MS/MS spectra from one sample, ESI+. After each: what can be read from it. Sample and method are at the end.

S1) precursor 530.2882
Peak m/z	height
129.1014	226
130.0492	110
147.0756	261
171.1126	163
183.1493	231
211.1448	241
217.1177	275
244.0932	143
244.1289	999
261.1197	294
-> No formula scored well. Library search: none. Elutes at 117 s.

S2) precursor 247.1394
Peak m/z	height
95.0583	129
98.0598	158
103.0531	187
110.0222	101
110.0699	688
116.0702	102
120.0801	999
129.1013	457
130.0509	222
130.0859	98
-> Fragments with one fitting formula: 116.0702 C5H10NO2+. Ranked ion formulas (unconfirmed): C9H19N4O4+, score 0.13. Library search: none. Elutes at 137 s.

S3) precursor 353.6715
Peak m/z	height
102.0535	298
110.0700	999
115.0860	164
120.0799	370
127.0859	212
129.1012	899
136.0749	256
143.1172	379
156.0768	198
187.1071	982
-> Fragments with one fitting formula: 115.0860 C5H11N2O+, 102.0535 C4H8NO2+. No formula scored well. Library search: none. Elutes at 137 s.

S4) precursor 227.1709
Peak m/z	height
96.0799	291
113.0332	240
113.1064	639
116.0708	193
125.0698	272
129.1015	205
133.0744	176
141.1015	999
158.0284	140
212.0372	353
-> No formula scored well. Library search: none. Elutes at 139 s.

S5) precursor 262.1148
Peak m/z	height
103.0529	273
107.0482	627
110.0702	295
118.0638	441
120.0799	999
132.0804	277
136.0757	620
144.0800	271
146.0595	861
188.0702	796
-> [M+H]+ of C13H15N3O3; probably Glycyl-tryptophan, NCC(=O)NC(Cc1c[nH]c2ccccc12)C(=O)O or a near isomer. Likely class: Carboxylic acids and derivatives. Elutes at 149 s.
Annotated peaks: 188.0702 C11H10NO2+ (loss of C2H6N2O); 146.0595 C9H8NO+; 144.0800 C10H10N+; 136.0757 C8H10NO+; 132.0804 C9H10N+; 118.0638 C8H8N+; 110.0702 C5H8N3+; 107.0482 C7H7O+; 103.0529 C8H7+
Structure candidates for C13H15N3O3 [M+H]+, most likely first: 0.71 Glycyl-tryptophan, NCC(=O)NC(Cc1c[nH]c2ccccc12)C(=O)O; 0.29 other

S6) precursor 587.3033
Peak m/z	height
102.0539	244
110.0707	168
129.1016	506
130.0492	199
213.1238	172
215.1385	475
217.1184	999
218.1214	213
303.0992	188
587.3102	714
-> Fragments with one fitting formula: 102.0539 C4H8NO2+. No formula scored well. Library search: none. Elutes at 161 s.

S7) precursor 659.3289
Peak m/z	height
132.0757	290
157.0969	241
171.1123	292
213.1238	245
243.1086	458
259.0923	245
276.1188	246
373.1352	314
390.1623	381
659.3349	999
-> Likely formula C27H46N8O11 ([M+H]+, ion C27H47N8O11+). Elutes at 161 s.
Annotated peaks: 659.3349 C27H47N8O11+ (precursor); 373.1352 C14H21N4O8+; 171.1123 C8H15N2O2+; 157.0969 C7H13N2O2+; 132.0757 C4H10N3O2+
Structure candidates for C27H46N8O11 [M+H]+, most likely first: 0.16 CCC(C)C(N)C(=O)NCC(=O)NC(C(=O)NC(CC(N)=O)C(=O)NC(CCC(N)=O)C(=O)NC(CCC(=O)O)C(=O)O)C(C)C (in silico); 0.84 other

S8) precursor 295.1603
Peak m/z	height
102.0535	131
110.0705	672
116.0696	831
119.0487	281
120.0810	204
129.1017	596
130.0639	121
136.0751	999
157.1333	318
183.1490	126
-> Best ion formula, uncertain: C15H23N2O4+. Elutes at 191 s.
Annotated peaks: 157.1333 C8H17N2O+; 136.0751 C8H10NO+; 130.0639 C9H8N+; 119.0487 C8H7O+; 116.0696 C5H10NO2+; 102.0535 C4H8NO2+

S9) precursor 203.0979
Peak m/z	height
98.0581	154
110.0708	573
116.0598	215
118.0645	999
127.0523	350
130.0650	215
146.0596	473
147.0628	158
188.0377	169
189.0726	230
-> No formula scored well. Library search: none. Elutes at 208 s.

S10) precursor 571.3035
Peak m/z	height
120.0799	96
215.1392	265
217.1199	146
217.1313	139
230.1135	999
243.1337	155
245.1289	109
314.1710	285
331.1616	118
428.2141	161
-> Tentatively CCC(C)C(NC(=O)C(N)CCC(=O)O)C(=O)NC(C(=O)N1CCCC1C(=O)NC(CC(N)=O)C(=O)O)C(C)C or a related isomer (C25H42N6O9, [M+H]+). Elutes at 211 s.
Annotated peaks: 217.1313 C13H17N2O+
Structure candidates for C25H42N6O9 [M+H]+, most likely first: 0.13 CCC(C)C(NC(=O)C(N)CCC(=O)O)C(=O)NC(C(=O)N1CCCC1C(=O)NC(CC(N)=O)C(=O)O)C(C)C; 0.87 other

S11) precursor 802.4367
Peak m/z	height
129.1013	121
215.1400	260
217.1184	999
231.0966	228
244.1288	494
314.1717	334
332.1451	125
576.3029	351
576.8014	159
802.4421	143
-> No formula scored well. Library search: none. Elutes at 219 s.

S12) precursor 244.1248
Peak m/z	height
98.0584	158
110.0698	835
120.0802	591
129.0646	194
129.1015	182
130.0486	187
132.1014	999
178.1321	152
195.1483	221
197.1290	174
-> No formula scored well. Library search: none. Elutes at 240 s.

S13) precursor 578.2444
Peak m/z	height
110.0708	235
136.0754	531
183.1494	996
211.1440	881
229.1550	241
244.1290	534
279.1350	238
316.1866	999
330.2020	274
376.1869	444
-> No formula scored well. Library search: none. Elutes at 257 s.

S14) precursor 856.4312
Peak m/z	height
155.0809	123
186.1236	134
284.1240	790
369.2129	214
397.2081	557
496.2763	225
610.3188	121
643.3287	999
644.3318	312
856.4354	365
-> Likely formula C37H61N9O14 ([M+H]+, ion C37H62N9O14+). Likely class: Carboxylic acids and derivatives. Elutes at 269 s.
Annotated peaks: 856.4354 C37H62N9O14+ (precursor); 186.1236 C8H16N3O2+; 155.0809 C7H11N2O2+
Structure candidates for C37H61N9O14 [M+H]+, most likely first: 0.07 CCC(C)C(NC(=O)C(CCC(=O)O)NC(=O)CNC(=O)C1CCCN1C(=O)C(NC(=O)C(N)CC(N)=O)C(C)C)C(=O)NC(C(=O)NC(CCC(=O)O)C(=O)O)C(C)C (in silico); 0.04 CC(C)CC(NC(=O)C(CCC(=O)O)NC(=O)CNC(=O)C1CCCN1C(=O)C(NC(=O)C(N)CC(N)=O)C(C)C)C(=O)NC(C(=O)NC(CCC(=O)O)C(=O)O)C(C)C (in silico); 0.89 other

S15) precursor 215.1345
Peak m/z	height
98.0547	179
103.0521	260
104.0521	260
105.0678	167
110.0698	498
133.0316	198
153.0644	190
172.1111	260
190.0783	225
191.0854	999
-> No formula scored well. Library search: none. Elutes at 281 s.

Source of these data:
Organism or sample type: Photorhabdus or Xenorhabdus
Instrument: impact
Preparation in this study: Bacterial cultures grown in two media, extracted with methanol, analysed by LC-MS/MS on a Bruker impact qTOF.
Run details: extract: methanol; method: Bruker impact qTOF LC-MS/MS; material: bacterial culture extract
Title: PhotoXeno Thai screen
Tags: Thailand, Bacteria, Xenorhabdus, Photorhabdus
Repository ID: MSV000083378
